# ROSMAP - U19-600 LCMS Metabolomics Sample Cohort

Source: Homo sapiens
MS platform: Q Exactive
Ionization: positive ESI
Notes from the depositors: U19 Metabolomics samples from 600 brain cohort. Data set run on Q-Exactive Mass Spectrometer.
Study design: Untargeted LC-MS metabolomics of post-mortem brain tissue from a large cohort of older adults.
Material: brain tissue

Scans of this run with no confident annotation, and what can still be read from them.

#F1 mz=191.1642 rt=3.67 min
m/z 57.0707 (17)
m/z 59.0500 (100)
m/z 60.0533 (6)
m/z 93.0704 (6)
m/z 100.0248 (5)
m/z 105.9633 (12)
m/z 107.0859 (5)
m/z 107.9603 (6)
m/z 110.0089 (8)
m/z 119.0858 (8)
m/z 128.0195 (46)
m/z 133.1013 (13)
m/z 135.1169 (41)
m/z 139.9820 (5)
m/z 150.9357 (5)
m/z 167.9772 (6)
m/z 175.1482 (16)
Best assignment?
C10H23O3+; most likely C10H22O3 as [M+H]+. No structure assigned.

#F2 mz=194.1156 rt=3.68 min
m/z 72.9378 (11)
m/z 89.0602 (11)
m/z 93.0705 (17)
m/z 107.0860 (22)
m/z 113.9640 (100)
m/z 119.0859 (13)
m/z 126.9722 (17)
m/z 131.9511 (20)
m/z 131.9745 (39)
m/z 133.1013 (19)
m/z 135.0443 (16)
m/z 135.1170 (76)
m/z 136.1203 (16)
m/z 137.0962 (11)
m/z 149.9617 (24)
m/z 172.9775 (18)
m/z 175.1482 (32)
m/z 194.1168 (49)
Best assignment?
By mass alone: 89.0602 C4H9O2+.

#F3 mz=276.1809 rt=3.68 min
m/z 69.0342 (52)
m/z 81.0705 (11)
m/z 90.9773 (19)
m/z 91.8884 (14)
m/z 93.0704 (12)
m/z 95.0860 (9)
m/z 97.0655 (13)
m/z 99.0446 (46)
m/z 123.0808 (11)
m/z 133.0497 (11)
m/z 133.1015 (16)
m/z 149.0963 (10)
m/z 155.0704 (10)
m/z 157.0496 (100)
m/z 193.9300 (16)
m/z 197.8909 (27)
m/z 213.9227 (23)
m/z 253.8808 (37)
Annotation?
Ion formula probably C13H26NO5+. A better scan would help confirm this. Some main peaks are unassigned, so the spectrum may be mixed.

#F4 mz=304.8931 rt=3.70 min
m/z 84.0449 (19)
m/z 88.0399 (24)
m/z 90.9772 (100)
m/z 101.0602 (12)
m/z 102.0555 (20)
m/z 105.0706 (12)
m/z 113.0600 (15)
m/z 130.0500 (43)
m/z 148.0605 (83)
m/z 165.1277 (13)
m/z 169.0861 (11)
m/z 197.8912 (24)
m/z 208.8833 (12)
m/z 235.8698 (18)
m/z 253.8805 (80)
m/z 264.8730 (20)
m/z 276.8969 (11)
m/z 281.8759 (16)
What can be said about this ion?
Likely inorganic or metal-containing ion. A better scan would help confirm this.

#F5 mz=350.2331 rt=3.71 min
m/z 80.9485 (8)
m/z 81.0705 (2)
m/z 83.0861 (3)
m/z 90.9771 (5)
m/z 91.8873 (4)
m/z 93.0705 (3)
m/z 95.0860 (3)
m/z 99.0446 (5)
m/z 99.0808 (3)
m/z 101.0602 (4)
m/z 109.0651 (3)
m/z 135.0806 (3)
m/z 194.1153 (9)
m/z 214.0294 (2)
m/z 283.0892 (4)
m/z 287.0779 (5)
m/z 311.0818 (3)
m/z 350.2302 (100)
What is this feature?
By mass alone: 135.0806 C9H11O+, 109.0651 C7H9O+, 101.0602 C5H9O2+, 99.0808 C6H11O+, 99.0446 C5H7O2+, 95.0860 C7H11+, 93.0705 C7H9+, 83.0861 C6H11+, 81.0705 C6H9+.

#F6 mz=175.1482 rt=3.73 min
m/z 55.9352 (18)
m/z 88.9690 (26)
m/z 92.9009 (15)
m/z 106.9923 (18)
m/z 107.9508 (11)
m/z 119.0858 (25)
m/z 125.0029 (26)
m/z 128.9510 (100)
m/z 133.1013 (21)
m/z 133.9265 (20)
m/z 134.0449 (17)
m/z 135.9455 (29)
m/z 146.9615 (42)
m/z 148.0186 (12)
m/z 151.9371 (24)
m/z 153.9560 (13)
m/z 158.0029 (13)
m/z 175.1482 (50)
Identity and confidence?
Ion formula probably C13H19+. A better scan would help confirm this. Some main peaks are unassigned, so the spectrum may be mixed.

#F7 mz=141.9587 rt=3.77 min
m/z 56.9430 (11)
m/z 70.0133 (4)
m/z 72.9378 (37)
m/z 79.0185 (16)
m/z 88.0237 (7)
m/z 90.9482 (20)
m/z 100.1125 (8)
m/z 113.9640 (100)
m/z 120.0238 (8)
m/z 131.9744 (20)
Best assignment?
Likely inorganic or metal-containing ion.

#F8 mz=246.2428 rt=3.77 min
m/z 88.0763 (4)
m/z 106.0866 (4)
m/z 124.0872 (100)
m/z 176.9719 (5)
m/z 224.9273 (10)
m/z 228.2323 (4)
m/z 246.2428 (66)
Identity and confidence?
Ion formula probably C14H32NO2+.

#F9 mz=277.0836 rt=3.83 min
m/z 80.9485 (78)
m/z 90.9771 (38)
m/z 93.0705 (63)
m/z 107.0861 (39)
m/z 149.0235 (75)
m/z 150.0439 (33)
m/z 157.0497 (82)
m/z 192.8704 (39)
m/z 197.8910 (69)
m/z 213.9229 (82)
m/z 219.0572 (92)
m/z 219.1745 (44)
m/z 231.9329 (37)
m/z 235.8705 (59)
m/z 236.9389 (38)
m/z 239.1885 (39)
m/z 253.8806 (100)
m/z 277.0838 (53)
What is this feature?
Ion formula probably C13H18KO4+. This ion alone may not settle the call. Some main peaks are unassigned, so the spectrum may be mixed.

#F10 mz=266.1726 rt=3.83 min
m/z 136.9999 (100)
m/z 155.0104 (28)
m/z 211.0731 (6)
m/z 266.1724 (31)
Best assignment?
Composition C13H25NNaO3+; not identified further. This ion alone may not settle the call.

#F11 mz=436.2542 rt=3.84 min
m/z 55.0551 (13) C4H7+
m/z 83.0861 (47) C6H11+
m/z 97.1017 (31) C7H13+
m/z 111.0808 (29) C7H11O+
m/z 125.0963 (46) C8H13O+
m/z 157.0860 (22) C8H13O3+
m/z 171.1016 (19) C9H15O3+
m/z 175.0966 (36) C8H15O4+
m/z 189.1122 (36) C9H17O4+
m/z 213.1122 (88) C11H17O4+
m/z 214.1152 (14)
m/z 227.1278 (100) C12H19O4+
m/z 228.1315 (16)
m/z 231.1227 (34) C11H19O5+
m/z 245.1384 (36) C12H21O5+
m/z 383.2062 (21)
m/z 401.2171 (71) C20H33O8+ loss of H2O + NH3
m/z 402.2206 (17)
Identity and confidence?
Ion formula probably C20H38NO9+.

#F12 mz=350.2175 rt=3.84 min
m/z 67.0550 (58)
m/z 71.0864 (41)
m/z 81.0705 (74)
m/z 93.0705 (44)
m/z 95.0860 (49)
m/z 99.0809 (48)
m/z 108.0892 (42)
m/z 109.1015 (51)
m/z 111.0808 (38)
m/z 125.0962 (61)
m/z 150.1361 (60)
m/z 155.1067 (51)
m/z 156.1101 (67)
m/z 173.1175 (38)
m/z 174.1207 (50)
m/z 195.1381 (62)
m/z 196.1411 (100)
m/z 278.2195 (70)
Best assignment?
By mass alone: 173.1175 C9H17O3+, 155.1067 C9H15O2+, 125.0962 C8H13O+, 111.0808 C7H11O+, 109.1015 C8H13+, 99.0809 C6H11O+, 95.0860 C7H11+, 93.0705 C7H9+, 81.0705 C6H9+.

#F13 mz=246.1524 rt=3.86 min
m/z 58.9958 (10) C2H3S+
m/z 67.0549 (24) C5H7+
m/z 69.0706 (20) C5H9+
m/z 76.0222 (16) C2H6NS+
m/z 81.0705 (40) C6H9+
m/z 83.0861 (12) C6H11+
m/z 86.9904 (9) C3H3OS+
m/z 87.0269 (30) C4H7S+
m/z 101.0423 (13) C5H9S+
m/z 116.0532 (7) C5H10NS+
m/z 123.1171 (10) C9H15+
m/z 124.0871 (78)
m/z 142.1591 (75) C9H20N+
m/z 157.1048 (8) C9H17S+ loss of C3H7NO2
m/z 200.1468 (33) C11H22NS+ loss of CH2O2
m/z 229.1257 (80) C12H21O2S+ loss of NH3
m/z 230.1292 (14)
m/z 246.1522 (100) precursor
What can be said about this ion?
Tentatively 2-octyl-1,3-thiazolidine-4-carboxylic acid, CCCCCCCCC1NC(C(=O)O)CS1 (C12H23NO2S, [M+H]+).
Chance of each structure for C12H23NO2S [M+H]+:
2-octyl-1,3-thiazolidine-4-carboxylic acid, CCCCCCCCC1NC(C(=O)O)CS1 67%
2-heptyl-2-methyl-1,3-thiazolidine-4-carboxylic acid, CCCCCCCC1(C)NC(C(=O)O)CS1 3%
not listed 30%

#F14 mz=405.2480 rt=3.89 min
m/z 55.0551 (28) C4H7+
m/z 79.0549 (17) C6H7+
m/z 81.0706 (14) C6H9+
m/z 83.0861 (13) C6H11+
m/z 97.1017 (74) C7H13+
m/z 107.0859 (28) C8H11+
m/z 125.0963 (100) C8H13O+
m/z 126.0997 (11)
m/z 143.1069 (11) C8H15O2+
m/z 163.0753 (14) C10H11O2+
m/z 171.1015 (28) C9H15O3+
m/z 189.1123 (56) C9H17O4+
m/z 217.1433 (30) C11H21O4+
m/z 227.1279 (29) C12H19O4+
m/z 245.1384 (47) C12H21O5+
m/z 369.2272 (19)
m/z 387.2377 (58)
m/z 388.2408 (17)
What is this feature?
Ion formula probably C20H37O8+.

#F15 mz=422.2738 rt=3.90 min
m/z 55.0550 (21) C4H7+
m/z 81.0705 (18) C6H9+
m/z 83.0861 (20) C6H11+
m/z 95.0861 (13) C7H11+
m/z 97.1017 (63) C7H13+
m/z 107.0859 (20) C8H11+
m/z 125.0963 (77) C8H13O+
m/z 171.1016 (19) C9H15O3+
m/z 189.1120 (61) C9H17O4+
m/z 217.1434 (42) C11H21O4+
m/z 227.1275 (49) C12H19O4+
m/z 245.1385 (51) C12H21O5+
m/z 277.2164 (26) C18H29O2+
m/z 295.2268 (19) C18H31O3+
m/z 369.2269 (16)
m/z 369.2633 (13)
m/z 387.2373 (100)
m/z 388.2414 (27)
Best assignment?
Composition C20H40NO8+; not identified further.

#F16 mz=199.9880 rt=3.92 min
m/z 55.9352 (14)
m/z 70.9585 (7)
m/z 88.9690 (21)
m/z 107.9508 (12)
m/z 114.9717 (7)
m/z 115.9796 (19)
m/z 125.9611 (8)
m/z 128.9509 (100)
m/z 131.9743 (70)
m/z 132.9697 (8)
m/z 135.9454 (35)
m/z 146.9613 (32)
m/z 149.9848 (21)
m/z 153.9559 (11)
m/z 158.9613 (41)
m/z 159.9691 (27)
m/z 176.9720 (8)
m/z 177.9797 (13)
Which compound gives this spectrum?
Likely inorganic or metal-containing ion.

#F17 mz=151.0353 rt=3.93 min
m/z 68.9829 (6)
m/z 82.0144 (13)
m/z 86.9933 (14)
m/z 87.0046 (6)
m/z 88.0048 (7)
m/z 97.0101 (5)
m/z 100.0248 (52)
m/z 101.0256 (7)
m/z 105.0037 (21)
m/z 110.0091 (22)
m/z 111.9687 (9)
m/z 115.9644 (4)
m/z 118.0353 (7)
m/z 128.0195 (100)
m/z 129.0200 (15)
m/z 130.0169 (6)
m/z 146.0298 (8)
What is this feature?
Probably not a sample metabolite as such: magnesium adduct ion, MgC5H7N2O2+.

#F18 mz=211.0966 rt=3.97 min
m/z 67.0550 (9) C5H7+
m/z 80.9485 (5)
m/z 81.0706 (11) C6H9+
m/z 83.0862 (5) C6H11+
m/z 88.0762 (11)
m/z 88.9531 (8)
m/z 93.0704 (8) C7H9+
m/z 95.0860 (11) C7H11+
m/z 105.0339 (55) C7H5O+
m/z 106.0372 (6)
m/z 107.0858 (8) C8H11+
m/z 133.1013 (7) C10H13+ loss of CH2O4
m/z 135.1169 (5)
m/z 149.0599 (100) C9H9O2+ loss of C2H6O2
m/z 149.1328 (10)
m/z 150.0631 (8)
m/z 194.1153 (5)
m/z 195.1380 (5)
Annotation?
C11H15O4+; most likely C11H14O4 as [M+H]+. No structure assigned.
Chance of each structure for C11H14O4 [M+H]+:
2-(2-Hydroxyethoxy)ethyl benzoate, O=C(OCCOCCO)c1ccccc1 21%
not listed 79%

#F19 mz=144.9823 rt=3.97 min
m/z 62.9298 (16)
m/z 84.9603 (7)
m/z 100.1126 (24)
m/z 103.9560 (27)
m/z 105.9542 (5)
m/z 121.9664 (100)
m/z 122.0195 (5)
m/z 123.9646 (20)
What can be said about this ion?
Likely inorganic or metal-containing ion.

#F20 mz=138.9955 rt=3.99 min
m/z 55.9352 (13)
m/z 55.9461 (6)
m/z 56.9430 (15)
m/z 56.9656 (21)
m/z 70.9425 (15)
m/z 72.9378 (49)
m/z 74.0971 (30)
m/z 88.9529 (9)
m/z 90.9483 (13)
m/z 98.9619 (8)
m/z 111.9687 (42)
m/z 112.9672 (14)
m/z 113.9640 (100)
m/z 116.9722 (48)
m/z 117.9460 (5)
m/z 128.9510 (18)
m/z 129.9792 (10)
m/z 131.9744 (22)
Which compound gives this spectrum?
Likely inorganic or metal-containing ion.

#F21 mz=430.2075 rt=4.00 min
m/z 89.0602 (19) C4H9O2+
m/z 90.9771 (5)
m/z 101.0600 (4) C5H9O2+
m/z 105.0338 (5) C7H5O+
m/z 113.0602 (5) C6H9O2+
m/z 115.0393 (17) C5H7O3+
m/z 123.0803 (4) C8H11O+
m/z 131.0857 (9) C10H11+
m/z 133.1013 (12) C10H13+
m/z 147.0807 (5) C10H11O+
m/z 149.0598 (73) C9H9O2+
m/z 150.0630 (8)
m/z 175.1119 (32) C12H15O+
m/z 193.0862 (6) C11H13O3+
m/z 193.1222 (5) C12H17O2+
m/z 235.1328 (100) C14H19O3+
m/z 295.1541 (9) C16H23O5+
Best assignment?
C20H32NO9+; most likely C20H28O9 as [M+NH4]+. No structure assigned. Class: Benzene and substituted derivatives. A better scan would help confirm this.
Chance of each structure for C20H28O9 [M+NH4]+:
O=C(CCCC(=O)OCCOCCOC(=O)c1ccccc1)OCCOCCO (in silico) 11%
not listed 89%

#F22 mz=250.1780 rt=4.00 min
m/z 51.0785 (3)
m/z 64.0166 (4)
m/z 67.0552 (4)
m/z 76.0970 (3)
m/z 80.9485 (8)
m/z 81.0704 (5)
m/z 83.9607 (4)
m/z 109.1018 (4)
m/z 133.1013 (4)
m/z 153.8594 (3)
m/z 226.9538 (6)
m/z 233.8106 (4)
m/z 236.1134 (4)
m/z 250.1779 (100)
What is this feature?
Composition C13H25NNaO2+; not identified further. This ion alone may not settle the call.

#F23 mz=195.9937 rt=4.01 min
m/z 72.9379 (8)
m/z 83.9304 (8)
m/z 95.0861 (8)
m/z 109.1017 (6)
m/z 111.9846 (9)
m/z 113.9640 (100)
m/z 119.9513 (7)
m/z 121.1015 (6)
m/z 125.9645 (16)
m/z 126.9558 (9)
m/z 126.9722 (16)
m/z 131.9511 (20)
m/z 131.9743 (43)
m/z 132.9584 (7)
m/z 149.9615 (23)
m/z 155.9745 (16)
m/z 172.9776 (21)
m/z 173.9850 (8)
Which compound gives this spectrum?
Likely inorganic or metal-containing ion.

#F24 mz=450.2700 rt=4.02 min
m/z 55.0551 (20) C4H7+
m/z 83.0861 (16) C6H11+
m/z 90.9772 (40)
m/z 97.1019 (33) C7H13+
m/z 107.0861 (13) C8H11+
m/z 125.0963 (58) C8H13O+
m/z 143.1067 (10) C8H15O2+
m/z 153.0909 (9) C9H13O2+
m/z 171.1018 (25) C9H15O3+
m/z 189.1124 (46) C9H17O4+
m/z 227.1279 (100) C12H19O4+
m/z 228.1313 (10)
m/z 245.1387 (70) C12H21O5+
m/z 246.1413 (11)
m/z 318.7089 (9)
m/z 397.2234 (14) C21H33O7+ loss of 2 H2O + NH3
m/z 415.2332 (24) C21H35O8+ loss of H2O + NH3
m/z 416.2358 (14)
What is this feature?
Ion formula probably C21H40NO9+.

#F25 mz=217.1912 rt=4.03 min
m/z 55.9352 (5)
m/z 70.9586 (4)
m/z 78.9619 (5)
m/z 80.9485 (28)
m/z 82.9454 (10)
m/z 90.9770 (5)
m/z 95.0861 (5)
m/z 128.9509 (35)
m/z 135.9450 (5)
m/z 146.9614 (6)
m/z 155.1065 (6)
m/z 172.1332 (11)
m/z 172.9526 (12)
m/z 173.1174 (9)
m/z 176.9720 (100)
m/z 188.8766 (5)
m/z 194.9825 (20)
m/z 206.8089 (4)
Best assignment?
Ion formula probably C11H25N2O2+. This ion alone may not settle the call. Some main peaks are unassigned, so the spectrum may be mixed.
